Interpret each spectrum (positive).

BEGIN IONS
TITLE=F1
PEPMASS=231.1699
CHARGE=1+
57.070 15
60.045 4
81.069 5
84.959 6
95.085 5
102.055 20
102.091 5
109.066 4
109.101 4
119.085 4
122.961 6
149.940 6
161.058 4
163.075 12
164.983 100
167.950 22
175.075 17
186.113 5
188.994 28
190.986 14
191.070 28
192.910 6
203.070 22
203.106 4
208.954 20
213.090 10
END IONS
Composition C11H23N2O3+; not identified further. This scan alone may not settle the call. It comes off at 0.9 min.

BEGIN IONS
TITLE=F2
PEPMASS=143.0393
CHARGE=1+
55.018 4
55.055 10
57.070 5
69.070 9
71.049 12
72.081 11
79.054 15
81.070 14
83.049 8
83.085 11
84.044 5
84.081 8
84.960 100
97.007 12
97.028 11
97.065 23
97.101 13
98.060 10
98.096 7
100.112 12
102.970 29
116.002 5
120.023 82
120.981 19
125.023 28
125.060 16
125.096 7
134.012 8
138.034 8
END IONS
By mass alone: 98.060 C5H8NO+, 97.065 C6H9O+, 84.044 C4H6NO+, 83.049 C5H7O+, 81.070 C6H9+, 79.054 C6H7+, 71.049 C4H7O+, 69.070 C5H9+, 55.055 C4H7+. It comes off at 0.8 min.

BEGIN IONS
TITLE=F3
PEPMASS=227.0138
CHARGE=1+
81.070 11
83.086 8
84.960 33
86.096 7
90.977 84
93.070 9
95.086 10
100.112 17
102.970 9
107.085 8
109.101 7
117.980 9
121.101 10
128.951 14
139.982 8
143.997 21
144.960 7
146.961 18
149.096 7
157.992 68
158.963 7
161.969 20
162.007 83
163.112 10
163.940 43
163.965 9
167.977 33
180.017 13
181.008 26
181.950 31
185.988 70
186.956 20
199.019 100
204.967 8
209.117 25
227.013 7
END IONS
Precursor loses CO to 199.019, CH2O2 to 181.008. It comes off at 0.9 min.

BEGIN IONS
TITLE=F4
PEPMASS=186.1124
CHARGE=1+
57.070 100 C4H9+ (loss of C5H7NO3)
67.054 18 C5H7+ (loss of C4H9NO3)
79.054 11 C6H7+ (loss of C3H9NO3)
81.070 58 C6H9+ (loss of C3H7NO3)
82.073 6
84.960 8
85.028 48 C4H5O2+ (loss of C5H11NO)
85.065 11 C5H9O+ (loss of C4H7NO2)
88.022 4
93.070 13 C7H9+ (loss of C2H7NO3)
95.085 7 C7H11+ (loss of C2H5NO3)
102.055 84 C4H8NO2+ (loss of C5H8O)
102.091 93 C5H12NO+ (loss of C4H4O2)
121.101 58
122.104 12
123.080 5 C8H11O+ (loss of CH5NO2)
123.117 20
125.060 8 C7H9O2+ (loss of C2H7NO)
131.085 4
139.111 6
149.096 11
163.940 4
167.106 36
167.977 5
168.110 8
END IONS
C9H16NO3+; most likely C9H15NO3 as [M+H]+. No structure assigned. It comes off at 0.8 min.
Candidates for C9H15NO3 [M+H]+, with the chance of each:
- 0.07 CC(=O)CC(=O)NC(=O)CC(C)C (in silico)
- 0.06 2-methyl-N-(3-oxobutanoyl)butanamide, CCC(C)C(=O)NC(=O)CC(C)=O
- 0.04 N-(3-oxobutanoyl)pentanamide, CCCCC(=O)NC(=O)CC(C)=O
- 0.83 none of these

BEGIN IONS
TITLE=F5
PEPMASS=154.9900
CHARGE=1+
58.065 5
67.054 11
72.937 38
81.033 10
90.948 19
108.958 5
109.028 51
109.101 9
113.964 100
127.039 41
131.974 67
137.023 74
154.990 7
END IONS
Likely iron adduct ion: FeC4H7N2O+. It comes off at 0.8 min.

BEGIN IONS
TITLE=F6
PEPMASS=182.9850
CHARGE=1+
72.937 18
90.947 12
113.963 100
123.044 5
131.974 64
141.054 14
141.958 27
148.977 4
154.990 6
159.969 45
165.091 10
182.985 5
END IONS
Likely inorganic or metal-containing ion. It comes off at 0.9 min.

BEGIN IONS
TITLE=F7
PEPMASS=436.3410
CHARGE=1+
57.070 14 C4H9+
71.085 20 C5H11+
149.023 100 C8H5O3+
167.034 20 C8H7O4+
END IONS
C26H46NO4+; most likely C26H42O4 as [M+NH4]+. No structure assigned. Class: Benzene and substituted derivatives. It comes off at 0.8 min.
Candidates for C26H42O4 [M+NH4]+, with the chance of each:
- 0.11 Dinonyl phthalate, CCCCCCCCCOC(=O)c1ccccc1C(=O)OCCCCCCCCC
- 0.05 Octyl decyl phthalate, CCCCCCCCCCOC(=O)c1ccccc1C(=O)OCCCCCCCC
- 0.04 1-O-heptyl 2-O-undecyl benzene-1,2-dicarboxylate, CCCCCCCCCCCOC(=O)c1ccccc1C(=O)OCCCCCCC
- 0.03 bis(2-ethylheptyl) benzene-1,2-dicarboxylate, CCCCCC(CC)COC(=O)c1ccccc1C(=O)OCC(CC)CCCCC
- 0.77 none of these

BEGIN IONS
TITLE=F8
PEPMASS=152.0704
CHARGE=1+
67.054 10 C5H7+ (loss of C3H3NO2)
70.942 5
79.018 5 C5H3O+ (loss of C3H7NO)
79.054 21 C6H7+ (loss of C2H3NO2)
81.033 5 C5H5O+ (loss of C3H5NO)
81.070 7 C6H9+ (loss of C2HNO2)
83.049 14 C5H7O+ (loss of C3H3NO)
88.004 7
88.023 23
93.070 9 C7H9+ (loss of CHNO2)
95.049 6 C6H7O+ (loss of C2H3NO)
95.085 5
97.009 6
97.028 9 C5H5O2+ (loss of C3H5N)
105.070 6
107.049 16 C7H7O+ (loss of CH3NO)
107.085 14
109.065 4 C7H9O+ (loss of HNCO)
110.060 100 C6H8NO+ (loss of C2H2O)
111.044 26 C6H7O2+ (loss of C2H3N)
111.080 4
111.968 12
125.023 5
125.059 10 C7H9O2+ (loss of HCN)
129.979 8
135.044 7 C8H7O2+ (loss of NH3)
135.080 6
152.070 19 C8H10NO2+ (precursor)
END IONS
C8H10NO2+; most likely C8H9NO2 as [M+H]+. No structure assigned. It comes off at 0.8 min.
Candidates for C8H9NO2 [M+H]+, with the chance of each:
- 0.34 Acetaminophen, CC(=O)Nc1ccc(O)cc1
- 0.14 2-Acetamidophenol, CC(=O)Nc1ccccc1O
- 0.08 3-Acetamidophenol, CC(=O)Nc1cccc(O)c1
- 0.44 none of these

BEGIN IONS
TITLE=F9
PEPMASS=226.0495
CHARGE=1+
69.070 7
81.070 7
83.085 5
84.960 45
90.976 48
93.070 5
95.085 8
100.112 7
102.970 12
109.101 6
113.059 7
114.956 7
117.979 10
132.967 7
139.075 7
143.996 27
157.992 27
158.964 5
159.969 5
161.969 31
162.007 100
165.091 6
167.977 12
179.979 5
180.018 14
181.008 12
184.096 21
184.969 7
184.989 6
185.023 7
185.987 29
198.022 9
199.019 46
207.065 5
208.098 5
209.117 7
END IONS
By mass alone: 69.070 C5H9+. It comes off at 0.8 min.

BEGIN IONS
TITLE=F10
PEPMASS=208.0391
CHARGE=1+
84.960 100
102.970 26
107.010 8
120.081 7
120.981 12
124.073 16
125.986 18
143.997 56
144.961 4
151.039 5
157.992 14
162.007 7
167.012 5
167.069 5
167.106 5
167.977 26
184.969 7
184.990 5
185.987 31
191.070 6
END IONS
Best ion formula, uncertain: C8H11NNaO2S+. This ion alone may not settle the call. It comes off at 0.8 min.

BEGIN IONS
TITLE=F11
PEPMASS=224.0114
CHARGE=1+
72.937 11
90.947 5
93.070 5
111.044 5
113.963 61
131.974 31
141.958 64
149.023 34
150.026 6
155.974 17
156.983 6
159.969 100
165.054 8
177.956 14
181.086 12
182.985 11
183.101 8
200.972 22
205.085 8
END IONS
Likely iron adduct ion: FeC7H10N3O2+. It comes off at 0.9 min.

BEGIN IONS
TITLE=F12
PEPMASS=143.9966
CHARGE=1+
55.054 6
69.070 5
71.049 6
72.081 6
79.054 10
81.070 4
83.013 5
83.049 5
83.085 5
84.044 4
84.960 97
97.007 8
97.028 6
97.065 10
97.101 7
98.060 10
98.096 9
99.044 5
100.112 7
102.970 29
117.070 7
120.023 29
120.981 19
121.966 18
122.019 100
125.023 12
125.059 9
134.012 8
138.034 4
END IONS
By mass alone: 97.028 C5H5O2+. It comes off at 0.9 min.

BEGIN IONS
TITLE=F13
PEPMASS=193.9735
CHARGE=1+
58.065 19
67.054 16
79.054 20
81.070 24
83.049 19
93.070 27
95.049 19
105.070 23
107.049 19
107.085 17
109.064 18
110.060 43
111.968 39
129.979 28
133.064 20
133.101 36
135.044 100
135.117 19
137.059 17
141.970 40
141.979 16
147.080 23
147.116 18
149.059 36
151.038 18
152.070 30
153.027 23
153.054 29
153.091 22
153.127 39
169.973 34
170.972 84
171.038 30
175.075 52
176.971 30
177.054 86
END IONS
No annotation. It comes off at 0.7 min.

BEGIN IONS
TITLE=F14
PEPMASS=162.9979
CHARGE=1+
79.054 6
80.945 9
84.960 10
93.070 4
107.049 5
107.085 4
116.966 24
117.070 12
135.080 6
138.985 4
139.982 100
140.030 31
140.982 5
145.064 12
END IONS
Likely inorganic or metal-containing ion. This scan alone may not settle the call. It comes off at 0.9 min.

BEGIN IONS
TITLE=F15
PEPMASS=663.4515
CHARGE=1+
57.070 15 C4H9+
327.079 15 C18H16O4P+
383.139 35 C22H24O4P+
439.202 66 C26H32O4P+
440.207 6
495.265 100 C30H40O4P+ (loss of C12H24)
496.267 17
551.327 41 C34H48O4P+ (loss of C8H16)
607.389 29 C38H56O4P+ (loss of C4H8)
END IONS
Likely Tris(2,4-di-tert-butylphenyl)phosphate, CC(C)(C)c1ccc(OP(=O)(Oc2ccc(C(C)(C)C)cc2C(C)(C)C)Oc2ccc(C(C)(C)C)cc2C(C)(C)C)c(C(C)(C)C)c1 or a close isomer (C42H63O4P, [M+H]+). Class: Organic phosphoric acids and derivatives. It comes off at 0.7 min.
Candidates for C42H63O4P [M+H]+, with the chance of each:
- 0.41 Tris(2,4-di-tert-butylphenyl)phosphate, CC(C)(C)c1ccc(OP(=O)(Oc2ccc(C(C)(C)C)cc2C(C)(C)C)Oc2ccc(C(C)(C)C)cc2C(C)(C)C)c(C(C)(C)C)c1
- 0.59 none of these

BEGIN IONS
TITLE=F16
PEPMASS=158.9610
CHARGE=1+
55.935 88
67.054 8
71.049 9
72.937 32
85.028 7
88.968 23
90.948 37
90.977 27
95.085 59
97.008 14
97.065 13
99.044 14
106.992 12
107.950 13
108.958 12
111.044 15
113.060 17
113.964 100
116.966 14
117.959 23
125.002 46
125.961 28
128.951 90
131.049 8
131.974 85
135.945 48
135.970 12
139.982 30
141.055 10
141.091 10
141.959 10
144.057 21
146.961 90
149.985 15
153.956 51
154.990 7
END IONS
Likely iron adduct ion: FeC3H5NO3+. It comes off at 0.7 min.

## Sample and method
Acquired on: Q Exactive
Run type: blank
Method: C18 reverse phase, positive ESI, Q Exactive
Data set: Chemical and Genetic Fungal Diversity
Keywords: LCMS, ALTERNARIA
